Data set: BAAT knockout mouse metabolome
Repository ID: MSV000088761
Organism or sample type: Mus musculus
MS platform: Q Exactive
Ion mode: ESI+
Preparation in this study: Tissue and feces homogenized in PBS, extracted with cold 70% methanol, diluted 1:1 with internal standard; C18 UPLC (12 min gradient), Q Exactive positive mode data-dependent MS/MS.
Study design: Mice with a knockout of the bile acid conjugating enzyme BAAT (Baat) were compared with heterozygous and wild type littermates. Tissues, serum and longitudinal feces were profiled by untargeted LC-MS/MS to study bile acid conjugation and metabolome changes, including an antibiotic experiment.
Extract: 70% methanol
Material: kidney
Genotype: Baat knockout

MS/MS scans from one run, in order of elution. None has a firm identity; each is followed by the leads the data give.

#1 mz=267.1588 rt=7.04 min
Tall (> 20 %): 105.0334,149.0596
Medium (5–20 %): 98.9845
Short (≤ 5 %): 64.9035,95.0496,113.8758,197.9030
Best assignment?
Tentatively 2-(2-butoxyethoxy)ethyl benzoate, CCCCOCCOCCOC(=O)c1ccccc1 (C15H22O4, [M+H]+). Likely class: Benzene and substituted derivatives. Confidence 0.69.
Assigned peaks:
- m/z 95.0496 C6H7O+
- m/z 105.0334 C7H5O+
- m/z 149.0596 C9H9O2+
Candidates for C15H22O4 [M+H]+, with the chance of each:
- 2-(2-butoxyethoxy)ethyl benzoate, CCCCOCCOCCOC(=O)c1ccccc1: 69%
- something else: 31%

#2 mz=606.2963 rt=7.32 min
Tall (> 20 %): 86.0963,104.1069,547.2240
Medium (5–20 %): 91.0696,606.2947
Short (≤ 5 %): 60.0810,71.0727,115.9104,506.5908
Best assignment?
A weak lead: LPC 22:6, C30H50NO7P, [M+K]+. Another ion of the same compound would help confirm this. Confidence 0.64.
Assigned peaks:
- m/z 60.0810 C3H10N+
- m/z 86.0963 C5H12N+
- m/z 104.1069 C5H14NO+
- m/z 606.2947 precursor

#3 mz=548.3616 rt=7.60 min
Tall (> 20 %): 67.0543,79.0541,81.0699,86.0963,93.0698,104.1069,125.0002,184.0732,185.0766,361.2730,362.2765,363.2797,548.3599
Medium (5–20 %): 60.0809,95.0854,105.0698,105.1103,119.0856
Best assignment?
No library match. No formula scored well. Small ions: 119.0856 C9H11+, 105.0698 C8H9+, 104.1069 C5H14NO+, 95.0854 C7H11+, 93.0698 C7H9+, 86.0963 C5H12N+, 81.0699 C6H9+, 79.0541 C6H7+, 67.0543 C5H7+, 60.0809 C3H10N+. Possible markers: 104.1069 (choline).

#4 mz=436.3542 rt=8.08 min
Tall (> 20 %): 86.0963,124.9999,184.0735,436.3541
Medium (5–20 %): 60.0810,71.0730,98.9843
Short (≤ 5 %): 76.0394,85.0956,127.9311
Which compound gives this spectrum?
Tentatively 2-[hydroxy(octadecoxy)phosphoryl]oxyethyl-trimethylazanium, CCCCCCCCCCCCCCCCCCOP(=O)([O-])OCC[N+](C)(C)C or a related isomer (C23H50NO4P, [M+H]+). Confidence 0.69.
Assigned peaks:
- m/z 60.0810 C3H10N+
- m/z 86.0963 C5H12N+
- m/z 98.9843 H4O4P+
- m/z 124.9999 C2H6O4P+
- m/z 184.0735 C5H15NO4P+
- m/z 436.3541 precursor
Candidates, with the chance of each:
- 2-[hydroxy(octadecoxy)phosphoryl]oxyethyl-trimethylazanium, CCCCCCCCCCCCCCCCCCOP(=O)([O-])OCC[N+](C)(C)C as [M+H]+: 69%
- CCCCCCCCCCCCCCCCC(C)OP(=O)(O)OCC[N+](C)(C)C as [M+H]+: 3%
- something else: 28%

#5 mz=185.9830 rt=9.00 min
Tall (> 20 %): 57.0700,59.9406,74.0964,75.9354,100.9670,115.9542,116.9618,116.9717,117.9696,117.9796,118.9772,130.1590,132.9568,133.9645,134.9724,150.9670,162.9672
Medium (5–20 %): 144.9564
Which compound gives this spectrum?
Reads as inorganic or metal-containing ion. Confidence 0.80.
